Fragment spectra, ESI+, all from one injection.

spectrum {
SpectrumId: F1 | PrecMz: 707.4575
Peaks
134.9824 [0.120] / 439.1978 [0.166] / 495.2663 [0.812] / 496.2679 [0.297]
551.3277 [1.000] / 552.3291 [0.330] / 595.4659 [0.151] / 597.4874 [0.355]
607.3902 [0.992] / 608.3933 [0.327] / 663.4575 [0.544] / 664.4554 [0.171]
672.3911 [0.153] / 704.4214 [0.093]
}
Best ion formula, uncertain: C38H69NaO8P+. This scan alone may not settle the call. Some main peaks are unassigned, so the spectrum may be mixed. tR 15.5 min.

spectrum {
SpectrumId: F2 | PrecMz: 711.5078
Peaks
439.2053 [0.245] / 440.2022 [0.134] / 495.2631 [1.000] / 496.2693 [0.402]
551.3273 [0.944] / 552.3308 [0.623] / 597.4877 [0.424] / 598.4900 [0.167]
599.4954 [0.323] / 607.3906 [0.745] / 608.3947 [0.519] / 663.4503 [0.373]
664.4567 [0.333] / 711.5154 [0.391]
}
Formula: undetermined. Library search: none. tR 15.5 min.

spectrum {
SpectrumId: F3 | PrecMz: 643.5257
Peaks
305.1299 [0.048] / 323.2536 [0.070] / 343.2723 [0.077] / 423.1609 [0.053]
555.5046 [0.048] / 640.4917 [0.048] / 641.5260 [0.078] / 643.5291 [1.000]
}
Best ion formula, uncertain: C41H71O5+. This scan alone may not settle the call. tR 15.7 min.

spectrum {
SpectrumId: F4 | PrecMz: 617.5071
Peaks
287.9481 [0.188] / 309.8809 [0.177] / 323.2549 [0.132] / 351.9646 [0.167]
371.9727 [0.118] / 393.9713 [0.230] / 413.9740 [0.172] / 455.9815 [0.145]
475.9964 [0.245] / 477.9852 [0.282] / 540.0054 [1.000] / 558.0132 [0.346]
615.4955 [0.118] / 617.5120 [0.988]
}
Reads as inorganic or metal-containing ion. (p = 0.65). tR 15.9 min.

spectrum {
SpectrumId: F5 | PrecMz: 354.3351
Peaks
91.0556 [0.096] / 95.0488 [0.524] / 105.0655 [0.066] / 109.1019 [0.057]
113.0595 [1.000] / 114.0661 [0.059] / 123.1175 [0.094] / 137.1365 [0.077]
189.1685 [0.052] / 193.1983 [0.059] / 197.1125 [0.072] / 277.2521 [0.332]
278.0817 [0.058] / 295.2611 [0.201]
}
Fragments: 113.0595 C6H9O2+, 95.0488 C6H7O+. Ion C22H44NO2+, likely [M]+ of C22H44NO2; structure open. (p = 0.77). tR 11.3 min.
Chance of each structure for C22H44NO2 [M]+: CCCCCCCCCCCCCC=CC(=O)CC(O)C[N+](C)(C)C (in silico) 14%; something else 86%

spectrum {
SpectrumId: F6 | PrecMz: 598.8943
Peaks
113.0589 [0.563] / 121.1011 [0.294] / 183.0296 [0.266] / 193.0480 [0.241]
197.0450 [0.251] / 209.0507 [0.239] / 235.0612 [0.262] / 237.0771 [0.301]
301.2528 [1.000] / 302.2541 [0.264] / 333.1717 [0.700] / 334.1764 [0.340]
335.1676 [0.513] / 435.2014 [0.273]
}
Small ions: 121.1011 C9H13+. Formula: undetermined. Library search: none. tR 10.7 min.

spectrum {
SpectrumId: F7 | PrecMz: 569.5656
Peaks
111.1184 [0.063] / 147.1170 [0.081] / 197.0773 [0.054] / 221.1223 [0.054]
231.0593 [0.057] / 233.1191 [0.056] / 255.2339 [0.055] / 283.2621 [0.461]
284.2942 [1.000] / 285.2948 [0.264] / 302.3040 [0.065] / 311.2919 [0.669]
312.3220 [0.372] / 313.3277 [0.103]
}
Best ion formula, uncertain: C36H74NO3+. What was isolated is the M+1 isotope of that ion. (p = 0.79). tR 14.8 min.

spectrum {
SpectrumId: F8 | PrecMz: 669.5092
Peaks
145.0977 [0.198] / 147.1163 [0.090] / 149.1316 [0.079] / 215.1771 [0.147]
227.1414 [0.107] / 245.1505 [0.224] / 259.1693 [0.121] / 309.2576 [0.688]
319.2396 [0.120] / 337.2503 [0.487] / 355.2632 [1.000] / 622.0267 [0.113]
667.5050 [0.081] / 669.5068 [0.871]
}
Small ions: 149.1316 C11H17+, 147.1163 C11H15+. Formula: undetermined. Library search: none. tR 14.9 min.

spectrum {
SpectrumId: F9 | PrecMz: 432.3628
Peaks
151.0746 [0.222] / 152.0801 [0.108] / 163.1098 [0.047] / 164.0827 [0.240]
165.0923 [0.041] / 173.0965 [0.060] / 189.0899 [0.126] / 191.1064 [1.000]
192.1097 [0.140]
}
Formula: undetermined. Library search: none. tR 13.8 min.

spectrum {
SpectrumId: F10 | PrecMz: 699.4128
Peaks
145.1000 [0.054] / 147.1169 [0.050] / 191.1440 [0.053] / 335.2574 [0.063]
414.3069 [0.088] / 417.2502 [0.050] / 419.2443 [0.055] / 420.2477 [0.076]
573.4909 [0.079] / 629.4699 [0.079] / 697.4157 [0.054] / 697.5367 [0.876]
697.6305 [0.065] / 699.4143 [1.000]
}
Small ions: 147.1169 C11H15+, 145.1000 C11H13+. Formula: undetermined. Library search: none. tR 16.1 min.

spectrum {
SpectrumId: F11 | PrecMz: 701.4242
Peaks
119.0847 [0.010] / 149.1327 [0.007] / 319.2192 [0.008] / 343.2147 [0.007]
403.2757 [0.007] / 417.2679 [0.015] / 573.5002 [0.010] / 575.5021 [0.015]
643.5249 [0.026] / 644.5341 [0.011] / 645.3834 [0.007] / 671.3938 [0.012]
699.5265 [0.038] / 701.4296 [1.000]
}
Small ions: 149.1327 C11H17+, 119.0847 C9H11+. Formula: undetermined. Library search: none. tR 15.8 min.

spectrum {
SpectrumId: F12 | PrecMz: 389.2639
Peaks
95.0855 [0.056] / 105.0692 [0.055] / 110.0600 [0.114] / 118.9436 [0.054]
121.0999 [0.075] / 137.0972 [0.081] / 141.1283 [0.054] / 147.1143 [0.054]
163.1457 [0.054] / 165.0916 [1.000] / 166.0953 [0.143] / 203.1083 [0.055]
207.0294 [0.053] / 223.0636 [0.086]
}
Small ions: 110.0600 C6H8NO+, 105.0692 C8H9+, 95.0855 C7H11+. Formula: undetermined. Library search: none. tR 9.2 min.

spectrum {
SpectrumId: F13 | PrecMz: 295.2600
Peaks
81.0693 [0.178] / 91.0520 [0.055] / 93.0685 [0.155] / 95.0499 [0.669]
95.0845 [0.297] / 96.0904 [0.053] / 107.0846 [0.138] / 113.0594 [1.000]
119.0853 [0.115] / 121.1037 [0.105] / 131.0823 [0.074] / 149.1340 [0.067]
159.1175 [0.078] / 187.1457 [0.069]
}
Best ion formula, uncertain: C19H35O2+. This scan alone may not settle the call. (p = 0.89). tR 9.8 min.
Chance of each structure for C19H34O2 [M+H]+: butan-2-yl (2E,4E)-3,7,11-trimethyldodeca-2,4-dienoate, CCC(C)OC(=O)C=C(C)C=CCC(C)CCCC(C)C 13%; tridecyl (2E,4E)-hexa-2,4-dienoate, CC=CC=CC(=O)OCCCCCCCCCCCCC 7%; 2-methylpropyl (2E,4E)-3,7,11-trimethyldodeca-2,4-dienoate, CC(C=CCC(C)CCCC(C)C)=CC(=O)OCC(C)C 6%; tridecan-7-yl hexa-2,4-dienoate, CC=CC=CC(=O)OC(CCCCCC)CCCCCC 5%; something else 69%

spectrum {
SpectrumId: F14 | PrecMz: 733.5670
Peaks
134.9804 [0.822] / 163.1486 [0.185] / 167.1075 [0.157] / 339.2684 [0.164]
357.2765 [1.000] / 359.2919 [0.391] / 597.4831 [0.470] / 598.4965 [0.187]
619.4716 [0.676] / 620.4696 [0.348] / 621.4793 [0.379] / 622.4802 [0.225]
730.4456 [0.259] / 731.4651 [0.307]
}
Best ion formula, uncertain: C48H77O5+. tR 15.8 min.

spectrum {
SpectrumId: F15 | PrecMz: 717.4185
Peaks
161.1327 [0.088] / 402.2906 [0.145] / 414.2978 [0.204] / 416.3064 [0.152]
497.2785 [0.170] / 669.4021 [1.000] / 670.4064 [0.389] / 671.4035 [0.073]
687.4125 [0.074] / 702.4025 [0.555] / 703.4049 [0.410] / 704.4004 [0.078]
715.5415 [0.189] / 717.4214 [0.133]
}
Small ions: 161.1327 C12H17+. Formula: undetermined. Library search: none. tR 15.6 min.

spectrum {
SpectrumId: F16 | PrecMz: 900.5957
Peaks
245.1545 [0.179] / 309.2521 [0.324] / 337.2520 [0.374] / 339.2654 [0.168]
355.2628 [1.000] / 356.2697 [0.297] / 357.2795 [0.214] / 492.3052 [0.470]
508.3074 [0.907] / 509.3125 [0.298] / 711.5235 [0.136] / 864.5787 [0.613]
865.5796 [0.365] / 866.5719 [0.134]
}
Precursor loses 2 H2O to 864.5787. Formula: undetermined. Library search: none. tR 13.0 min.

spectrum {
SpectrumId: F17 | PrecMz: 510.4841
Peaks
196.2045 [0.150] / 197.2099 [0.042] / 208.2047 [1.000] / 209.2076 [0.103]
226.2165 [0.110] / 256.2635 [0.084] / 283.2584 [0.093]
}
A weak lead: Cer 32:1;O2, C32H63NO3, [M+H]+. This scan alone may not settle the call. (p = 0.56). tR 15.6 min.

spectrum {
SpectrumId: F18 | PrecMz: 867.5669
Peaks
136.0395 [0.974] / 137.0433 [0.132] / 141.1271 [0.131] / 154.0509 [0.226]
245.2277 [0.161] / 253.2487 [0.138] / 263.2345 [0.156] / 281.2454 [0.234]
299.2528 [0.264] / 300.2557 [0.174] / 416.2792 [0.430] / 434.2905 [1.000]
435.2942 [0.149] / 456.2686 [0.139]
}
Best ion formula, uncertain: C50H79N2O10+. Another ion of the same compound would help confirm this. (p = 0.88). tR 9.5 min.

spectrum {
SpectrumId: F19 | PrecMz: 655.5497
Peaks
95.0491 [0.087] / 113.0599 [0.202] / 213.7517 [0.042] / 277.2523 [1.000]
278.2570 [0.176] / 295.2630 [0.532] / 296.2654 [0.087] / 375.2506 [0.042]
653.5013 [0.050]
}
Small ions: 113.0599 C6H9O2+, 95.0491 C6H7O+. Formula: undetermined. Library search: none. tR 15.8 min.

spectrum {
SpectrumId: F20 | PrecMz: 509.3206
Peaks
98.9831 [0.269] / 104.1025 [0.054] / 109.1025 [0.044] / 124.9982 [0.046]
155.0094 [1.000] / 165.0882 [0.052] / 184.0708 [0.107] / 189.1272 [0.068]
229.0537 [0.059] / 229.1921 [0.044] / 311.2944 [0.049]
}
Best ion formula, uncertain: C25H50O8P+. Class: Glycerophospholipids. (p = 0.58). tR 9.6 min.

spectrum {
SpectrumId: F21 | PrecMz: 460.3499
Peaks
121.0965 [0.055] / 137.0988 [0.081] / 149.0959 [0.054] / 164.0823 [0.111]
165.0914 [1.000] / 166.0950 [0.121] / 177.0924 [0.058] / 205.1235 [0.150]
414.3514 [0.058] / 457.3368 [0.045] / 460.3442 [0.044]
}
Best ion formula, uncertain: C27H46N3O3+. (p = 0.55). tR 12.4 min.
Chance of each structure for C27H45N3O3 [M+H]+: CCCNCCCCNCC1CCN(C(=O)C2(C)CCc3c(C)c(O)c(C)c(C)c3O2)CC1 15%; something else 85%

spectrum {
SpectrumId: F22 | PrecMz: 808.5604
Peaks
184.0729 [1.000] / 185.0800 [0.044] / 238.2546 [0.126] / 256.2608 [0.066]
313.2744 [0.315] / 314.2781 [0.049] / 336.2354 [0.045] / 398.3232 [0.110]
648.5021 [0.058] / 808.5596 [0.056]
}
Best ion formula, uncertain: C42H83NO11P+. This scan alone may not settle the call. (p = 0.73). tR 13.3 min.
Chance of each structure for C42H82NO11P [M+H]+: CCCCCCCCCCCCCCCC(=O)OCC(COP(=O)([O-])OCC[N+](C)(C)C)OC(=O)CCCCCCCC1OOC(CCCCCCCC)O1 25%; something else 75%

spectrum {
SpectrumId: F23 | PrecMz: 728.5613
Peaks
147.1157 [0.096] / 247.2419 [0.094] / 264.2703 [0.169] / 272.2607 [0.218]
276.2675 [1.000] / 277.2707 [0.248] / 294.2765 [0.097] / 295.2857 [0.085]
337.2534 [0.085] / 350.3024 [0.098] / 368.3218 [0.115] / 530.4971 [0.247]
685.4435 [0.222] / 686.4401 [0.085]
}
Main product ions: 276.2675 C19H34N+, 147.1157 C11H15+. Probably HexCer 35:2;O3, C41H77NO9, as [M+H]+. tR 13.8 min.

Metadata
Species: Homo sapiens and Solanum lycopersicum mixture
MS platform: maXis
This injection: material: mixture of human serum (NIST SRM 1950), human fecal extracts and tomato seedling extract; extract: 70/30 methanol/water, SPE Oasis HLB; serum percent: 25
Dataset: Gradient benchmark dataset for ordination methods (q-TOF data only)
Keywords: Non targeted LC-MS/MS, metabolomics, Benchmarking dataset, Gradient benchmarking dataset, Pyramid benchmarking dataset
